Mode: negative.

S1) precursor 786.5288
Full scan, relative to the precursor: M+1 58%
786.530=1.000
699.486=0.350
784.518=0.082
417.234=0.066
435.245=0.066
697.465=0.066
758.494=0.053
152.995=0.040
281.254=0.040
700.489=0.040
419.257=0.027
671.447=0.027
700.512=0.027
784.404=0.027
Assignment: Composition C42H77NO10P-; not identified further. Eluted at 195 s.

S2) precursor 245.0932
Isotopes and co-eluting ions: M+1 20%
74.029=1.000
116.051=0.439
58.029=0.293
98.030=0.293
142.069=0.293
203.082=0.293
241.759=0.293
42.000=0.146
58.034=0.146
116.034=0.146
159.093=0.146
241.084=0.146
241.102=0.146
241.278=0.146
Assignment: Composition C13H13N2O3-; not identified further. This scan alone may not settle the call. Much of the strong signal is not assigned to this ion. Eluted at 194 s.

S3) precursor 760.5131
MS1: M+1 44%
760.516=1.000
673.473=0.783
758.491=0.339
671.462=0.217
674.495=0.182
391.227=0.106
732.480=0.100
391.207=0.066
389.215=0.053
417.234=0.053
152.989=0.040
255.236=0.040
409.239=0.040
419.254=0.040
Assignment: Composition C40H75NO10P-; not identified further. This scan alone may not settle the call. Eluted at 197 s.

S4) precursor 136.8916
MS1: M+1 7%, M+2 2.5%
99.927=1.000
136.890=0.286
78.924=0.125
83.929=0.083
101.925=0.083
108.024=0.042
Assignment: Reads as inorganic or metal-containing ion. This scan alone may not settle the call. Eluted at 217 s.

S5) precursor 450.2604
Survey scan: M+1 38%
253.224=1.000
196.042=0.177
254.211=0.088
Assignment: Ion formula probably C21H41NO7P-. This scan alone may not settle the call. Eluted at 191 s.

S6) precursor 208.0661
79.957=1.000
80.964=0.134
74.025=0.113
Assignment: [M-H]- of C7H15NO4S; a weak lead is 3[N-Morpholino]propane sulfonic acid, O=S(=O)(O)CCCN1CCOCC1 or something close to it. Eluted at 214 s.
Fragment ions: 74.025 = C2H4NO2-; 80.964 = HO3S-
Structure candidates for C7H15NO4S [M-H]-, most likely first: 3[N-Morpholino]propane sulfonic acid, O=S(=O)(O)CCCN1CCOCC1, p=33%; other, p=67%

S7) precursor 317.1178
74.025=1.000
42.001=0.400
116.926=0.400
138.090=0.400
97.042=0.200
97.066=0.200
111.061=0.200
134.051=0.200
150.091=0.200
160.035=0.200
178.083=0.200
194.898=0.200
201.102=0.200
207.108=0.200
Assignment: Low-mass fragments fit 97.042 C4H5N2O-, 74.025 C2H4NO2-. Possible markers: 74.025 (glycinate). Eluted at 188 s.

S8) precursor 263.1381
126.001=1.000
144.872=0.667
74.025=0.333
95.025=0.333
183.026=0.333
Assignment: Composition C14H19N2O3-; not identified further. This scan alone may not settle the call. Much of the strong signal is not assigned to this ion. The spectrum may be mixed. Eluted at 199 s.

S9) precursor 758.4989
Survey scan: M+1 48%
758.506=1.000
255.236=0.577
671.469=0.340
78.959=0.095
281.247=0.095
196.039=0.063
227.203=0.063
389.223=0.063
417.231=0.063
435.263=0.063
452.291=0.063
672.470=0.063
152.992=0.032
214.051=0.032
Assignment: Composition C40H73NO10P-; not identified further. Likely class: Glycerophospholipids. Eluted at 194 s.
Fragment ions: 78.959 = O3P-; 214.051 = C12H8NO3-; 227.203 = C14H27O2-; 281.247 = C18H33O2-; 389.223 = C23H34O3P-; 452.291 = C25H43NO4P-; 758.506 = precursor

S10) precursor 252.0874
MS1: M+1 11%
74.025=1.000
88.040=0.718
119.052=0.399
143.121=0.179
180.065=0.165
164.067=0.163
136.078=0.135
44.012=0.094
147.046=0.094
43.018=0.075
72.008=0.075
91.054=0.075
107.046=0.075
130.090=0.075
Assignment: [M-H]- of C12H15NO5, probably N-Lactoyl-tyrosine (N-Lac-Tyr), CC(O)C(=O)NC(Cc1ccc(O)cc1)C(=O)O. Eluted at 217 s.
Fragment ions: 43.018 = C2H3O-; 72.008 = C2H2NO2-; 74.025 = C2H4NO2- glycinate; 88.040 = C3H6NO2-; 91.054 = C7H7-; 136.078 = C8H10NO-; 147.046 = C9H7O2-; 180.065 = C9H10NO3-
Structure candidates for C12H15NO5 [M-H]-, most likely first: N-Lactoyl-tyrosine (N-Lac-Tyr), CC(O)C(=O)NC(Cc1ccc(O)cc1)C(=O)O, p=70%; other, p=30%

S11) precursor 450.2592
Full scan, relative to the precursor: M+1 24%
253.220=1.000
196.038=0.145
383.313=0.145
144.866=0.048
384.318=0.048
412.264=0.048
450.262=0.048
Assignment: Ion formula probably C21H41NO7P-. Eluted at 195 s.

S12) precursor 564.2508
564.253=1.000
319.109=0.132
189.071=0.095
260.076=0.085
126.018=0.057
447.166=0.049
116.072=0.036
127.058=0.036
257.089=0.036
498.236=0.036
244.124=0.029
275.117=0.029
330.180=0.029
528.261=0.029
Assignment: Low-mass fragments fit 116.072 C5H10NO2-. Eluted at 216 s.

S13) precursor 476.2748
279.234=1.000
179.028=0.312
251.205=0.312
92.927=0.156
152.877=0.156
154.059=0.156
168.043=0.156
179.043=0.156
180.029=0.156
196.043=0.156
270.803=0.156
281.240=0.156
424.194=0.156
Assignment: Probably LPE 18:2, C23H44NO7P, as [M-H]-. This scan alone may not settle the call. The spectrum may be mixed. Eluted at 190 s.
Fragment ions: 168.043 = C4H11NO4P-; 279.234 = C18H31O2-

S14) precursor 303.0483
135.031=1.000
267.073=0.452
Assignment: [M+Cl]- of C10H12N4O5; a weak lead is Inosine, O=c1nc[nH]c2c1ncn2C1OC(CO)C(O)C1O or something close to it. Eluted at 206 s.
Fragment ions: 267.073 = C10H11N4O5-
Structure candidates for C10H12N4O5 [M+Cl]-, most likely first: Inosine, O=c1nc[nH]c2c1ncn2C1OC(CO)C(O)C1O, p=33%; Allopurinol riboside, OCC1OC(n2ncc3c(O)ncnc32)C(O)C1O, p=5%; other, p=62%

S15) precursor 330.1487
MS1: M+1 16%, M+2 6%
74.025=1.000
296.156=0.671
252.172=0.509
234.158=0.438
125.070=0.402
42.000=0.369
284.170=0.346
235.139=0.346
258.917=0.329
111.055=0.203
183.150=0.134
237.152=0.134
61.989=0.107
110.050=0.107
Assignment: Ion formula probably C14H24N3O4S-. Eluted at 217 s.
Fragment ions: 42.000 = CNO-; 74.025 = C2H4NO2-; 183.150 = C10H19N2O-; 235.139 = C11H23O3S-; 252.172 = C13H22N3O2-

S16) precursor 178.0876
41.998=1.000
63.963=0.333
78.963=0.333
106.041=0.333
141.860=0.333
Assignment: Ion formula probably C10H12NO2-. Eluted at 218 s.
Fragment ions: 41.998 = CNO-

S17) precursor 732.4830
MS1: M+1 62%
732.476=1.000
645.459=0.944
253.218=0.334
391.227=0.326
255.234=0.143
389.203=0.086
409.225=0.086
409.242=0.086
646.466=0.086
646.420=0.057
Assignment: Composition C38H71NO10P-; not identified further. This scan alone may not settle the call. Eluted at 197 s.

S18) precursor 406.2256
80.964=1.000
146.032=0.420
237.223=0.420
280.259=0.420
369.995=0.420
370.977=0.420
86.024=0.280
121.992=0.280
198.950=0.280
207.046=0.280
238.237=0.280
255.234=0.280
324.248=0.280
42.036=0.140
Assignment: Low-mass fragments fit 86.024 C3H4NO2-, 42.036 C2H4N-. The spectrum may be mixed. Eluted at 213 s.

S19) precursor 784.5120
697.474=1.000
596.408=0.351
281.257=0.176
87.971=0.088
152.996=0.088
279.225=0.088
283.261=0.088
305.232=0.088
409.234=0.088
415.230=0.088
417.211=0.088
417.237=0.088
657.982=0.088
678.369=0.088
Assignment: Ion formula probably C42H75NO10P-. Eluted at 196 s.

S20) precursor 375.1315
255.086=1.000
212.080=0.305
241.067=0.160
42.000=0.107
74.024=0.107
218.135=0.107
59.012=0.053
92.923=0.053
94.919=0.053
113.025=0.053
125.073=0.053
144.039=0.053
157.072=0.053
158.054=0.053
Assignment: Likely Riboflavin, Cc1cc2nc3c(=O)[nH]c(=O)nc-3n(CC(O)C(O)C(O)CO)c2cc1C or a close isomer (C17H20N4O6, [M-H]-). Likely class: Pteridines and derivatives. Eluted at 206 s.
Fragment ions: 42.000 = CNO-; 74.024 = C2H4NO2-; 113.025 = C5H5O3-; 125.073 = C6H9N2O-; 157.072 = C5H9N4O2-
Structure candidates for C17H20N4O6 [M-H]-, most likely first: Riboflavin, Cc1cc2nc3c(=O)[nH]c(=O)nc-3n(CC(O)C(O)C(O)CO)c2cc1C, p=39%; Cc1ccc2c(nc3c(=O)[nH]c(=O)nc-3n2CC(O)C(O)C(O)CO)c1C, p=9%; Cc1ccc2nc3c(=O)[nH]c(=O)nc-3n(CC(O)C(O)C(O)CO)c2c1C, p=4%; other, p=48%

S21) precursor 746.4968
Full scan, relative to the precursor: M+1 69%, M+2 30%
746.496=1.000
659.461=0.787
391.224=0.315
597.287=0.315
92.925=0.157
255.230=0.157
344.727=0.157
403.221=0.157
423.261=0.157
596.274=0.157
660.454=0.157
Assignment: Ion formula probably C39H73NO10P-. Eluted at 202 s.

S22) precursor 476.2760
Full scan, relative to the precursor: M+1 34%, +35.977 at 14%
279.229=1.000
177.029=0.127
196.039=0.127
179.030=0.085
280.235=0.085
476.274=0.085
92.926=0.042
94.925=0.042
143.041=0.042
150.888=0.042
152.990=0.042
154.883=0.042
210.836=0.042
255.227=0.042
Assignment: Ion formula probably C23H43NO7P-. Eluted at 194 s.

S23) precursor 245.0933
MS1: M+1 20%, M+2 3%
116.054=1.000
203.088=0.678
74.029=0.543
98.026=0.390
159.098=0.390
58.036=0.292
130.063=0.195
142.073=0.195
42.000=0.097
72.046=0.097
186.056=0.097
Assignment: Composition C13H13N2O3-; not identified further. This scan alone may not settle the call. Much of the strong signal is not assigned to this ion. Eluted at 196 s.

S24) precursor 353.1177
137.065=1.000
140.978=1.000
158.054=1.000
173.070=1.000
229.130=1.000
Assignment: Ion formula probably C16H21N2O5S-. This scan alone may not settle the call. Eluted at 202 s.
Fragment ions: 137.065 = C5H13O2S-; 140.978 = C4HN2O2S-
Structure candidates for C16H22N2O5S [M-H]-, most likely first: N-acetyl-methionyl-tyrosine, CSCCC(NC(C)=O)C(=O)NC(Cc1ccc(O)cc1)C(=O)O, p=31%; other, p=69%

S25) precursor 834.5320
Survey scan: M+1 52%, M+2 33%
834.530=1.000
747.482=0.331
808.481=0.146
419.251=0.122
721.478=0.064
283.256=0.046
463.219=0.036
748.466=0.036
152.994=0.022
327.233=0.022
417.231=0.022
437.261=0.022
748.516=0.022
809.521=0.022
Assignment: Composition C46H77NO10P-; not identified further. Eluted at 193 s.

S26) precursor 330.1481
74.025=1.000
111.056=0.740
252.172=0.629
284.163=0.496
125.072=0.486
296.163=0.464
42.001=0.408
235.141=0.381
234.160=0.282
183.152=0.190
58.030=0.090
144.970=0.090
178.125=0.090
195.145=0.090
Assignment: Ion C14H24N3O4S-, likely [M-H]- of C14H25N3O4S; structure open. Eluted at 213 s.
Fragment ions: 58.030 = C2H4NO-; 74.025 = C2H4NO2-; 111.056 = C5H7N2O-; 125.072 = C6H9N2O-; 144.970 = C3HN2O3S-; 178.125 = C11H16NO-; 183.152 = C10H19N2O-; 234.160 = C13H20N3O-; 252.172 = C13H22N3O2-; 284.163 = C13H22N3O4-; 296.163 = C14H22N3O4-

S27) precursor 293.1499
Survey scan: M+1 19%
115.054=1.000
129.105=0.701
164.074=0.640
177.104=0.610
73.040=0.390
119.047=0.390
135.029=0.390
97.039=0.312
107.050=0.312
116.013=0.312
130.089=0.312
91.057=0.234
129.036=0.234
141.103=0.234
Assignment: Ion formula probably C15H21N2O4-. This scan alone may not settle the call. Eluted at 214 s.
Fragment ions: 73.040 = C2H5N2O-; 91.057 = C7H7-; 97.039 = C4H5N2O-; 107.050 = C7H7O-; 115.054 = C9H7-; 119.047 = C3H7N2O3-; 129.036 = C9H5O-; 129.105 = C6H13N2O-; 130.089 = C6H12NO2-; 141.103 = C7H13N2O-; 177.104 = C10H13N2O-
Structure candidates for C15H22N2O4 [M-H]-, most likely first: H-Leu-Tyr-OH, CC(C)CC(N)C(=O)NC(Cc1ccc(O)cc1)C(=O)O, p=12%; H-Tyr-Leu-OH, CC(C)CC(NC(=O)C(N)Cc1ccc(O)cc1)C(=O)O, p=8%; H-Tyr-Ile-OH, CCC(C)C(NC(=O)C(N)Cc1ccc(O)cc1)C(=O)O, p=6%; CCCCC(NC(=O)C(N)Cc1ccc(O)cc1)C(=O)O, p=3%; Ile-Tyr, CCC(C)C(N)C(=O)NC(Cc1ccc(O)cc1)C(=O)O, p=3%; other, p=68%

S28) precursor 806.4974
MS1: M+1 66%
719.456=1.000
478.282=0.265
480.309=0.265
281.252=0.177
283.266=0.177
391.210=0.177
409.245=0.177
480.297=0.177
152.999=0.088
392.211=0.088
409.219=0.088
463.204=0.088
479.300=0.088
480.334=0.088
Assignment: Ion formula probably C44H73NO10P-. Eluted at 193 s.

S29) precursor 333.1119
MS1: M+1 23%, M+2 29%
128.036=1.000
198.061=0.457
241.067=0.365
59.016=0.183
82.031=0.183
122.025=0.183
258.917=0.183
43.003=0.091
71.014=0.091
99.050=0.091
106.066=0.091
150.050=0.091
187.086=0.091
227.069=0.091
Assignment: Low-mass fragments fit 82.031 C4H4NO-, 71.014 C3H3O2-. Formula candidates: C13H21N2O6S- (score 0.21, explains 78%). Eluted at 203 s.

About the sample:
Organism or sample type: Homo sapiens
MS platform: ABI Sciex 6600 TripleTOF
Preparation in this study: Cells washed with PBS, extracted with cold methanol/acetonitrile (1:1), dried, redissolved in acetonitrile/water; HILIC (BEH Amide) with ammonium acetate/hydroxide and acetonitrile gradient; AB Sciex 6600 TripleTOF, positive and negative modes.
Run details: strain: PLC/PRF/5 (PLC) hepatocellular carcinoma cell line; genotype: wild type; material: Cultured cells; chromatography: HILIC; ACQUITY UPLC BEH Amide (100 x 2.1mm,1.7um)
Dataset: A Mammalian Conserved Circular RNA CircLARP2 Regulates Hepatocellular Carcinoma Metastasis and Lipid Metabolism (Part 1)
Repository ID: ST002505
